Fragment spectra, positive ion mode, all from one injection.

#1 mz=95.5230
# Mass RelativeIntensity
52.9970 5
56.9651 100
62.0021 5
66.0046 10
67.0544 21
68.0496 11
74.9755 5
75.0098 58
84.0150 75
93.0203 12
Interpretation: Unassigned. Eluted at 0.7 min.

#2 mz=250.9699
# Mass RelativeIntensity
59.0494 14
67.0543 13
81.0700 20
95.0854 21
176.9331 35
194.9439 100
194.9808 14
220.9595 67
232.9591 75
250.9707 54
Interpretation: Precursor loses H2O to 232.9591, CH2O to 220.9595. Ranked ion formulas (unconfirmed): C11H8BrO2+ (62% of fragment height); C9H9Cl2O2S+ (73% of fragment height); C5H4N2O8P+ (43% of fragment height). Eluted at 1.6 min.

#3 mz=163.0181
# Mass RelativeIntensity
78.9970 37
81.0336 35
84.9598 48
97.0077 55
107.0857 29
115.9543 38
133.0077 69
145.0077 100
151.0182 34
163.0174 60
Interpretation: Precursor loses H2O to 145.0077, CH2O to 133.0077. Eluted at 0.4 min.

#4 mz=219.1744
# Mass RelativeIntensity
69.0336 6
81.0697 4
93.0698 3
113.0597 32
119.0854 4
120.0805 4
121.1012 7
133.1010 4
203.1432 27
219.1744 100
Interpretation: By mass alone: 133.1010 C10H13+, 121.1012 C9H13+, 119.0854 C9H11+, 93.0698 C7H9+, 81.0697 C6H9+, 69.0336 C4H5O+. Eluted at 2.6 min.

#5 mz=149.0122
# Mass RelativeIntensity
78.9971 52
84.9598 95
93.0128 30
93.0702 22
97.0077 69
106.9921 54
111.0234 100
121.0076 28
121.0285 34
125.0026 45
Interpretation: Unassigned. Eluted at 0.3 min.

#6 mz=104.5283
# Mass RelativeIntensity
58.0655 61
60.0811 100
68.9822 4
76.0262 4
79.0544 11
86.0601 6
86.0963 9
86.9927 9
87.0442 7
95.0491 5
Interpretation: Not annotated. Eluted at 1.8 min.

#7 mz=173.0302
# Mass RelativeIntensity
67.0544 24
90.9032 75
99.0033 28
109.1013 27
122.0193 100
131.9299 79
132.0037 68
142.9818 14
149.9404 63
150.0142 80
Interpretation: Not annotated. Eluted at 2.3 min.

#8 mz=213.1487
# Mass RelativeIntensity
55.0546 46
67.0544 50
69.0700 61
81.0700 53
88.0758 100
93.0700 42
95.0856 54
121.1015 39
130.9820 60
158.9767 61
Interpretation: By mass alone: 121.1015 C9H13+, 95.0856 C7H11+, 93.0700 C7H9+, 81.0700 C6H9+, 69.0700 C5H9+, 67.0544 C5H7+, 55.0546 C4H7+. Eluted at 0.6 min.

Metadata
Instrument: Q Exactive
Sample: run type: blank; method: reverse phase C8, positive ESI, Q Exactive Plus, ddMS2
Study: Mice GIMap Large-Intestine Positive
